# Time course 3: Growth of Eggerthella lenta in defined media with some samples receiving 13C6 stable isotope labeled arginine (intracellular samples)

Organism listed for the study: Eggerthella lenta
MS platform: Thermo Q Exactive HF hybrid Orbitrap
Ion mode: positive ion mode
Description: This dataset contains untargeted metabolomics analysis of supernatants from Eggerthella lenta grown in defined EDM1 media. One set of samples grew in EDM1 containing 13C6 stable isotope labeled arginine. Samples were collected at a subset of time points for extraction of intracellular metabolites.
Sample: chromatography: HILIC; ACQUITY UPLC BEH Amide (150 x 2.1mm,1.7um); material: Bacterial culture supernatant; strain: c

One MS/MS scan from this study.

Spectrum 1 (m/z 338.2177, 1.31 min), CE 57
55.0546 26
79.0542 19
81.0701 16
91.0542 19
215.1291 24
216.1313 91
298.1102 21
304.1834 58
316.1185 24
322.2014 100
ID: By mass alone: 91.0542 C7H7+, 81.0701 C6H9+, 79.0542 C6H7+, 55.0546 C4H7+.
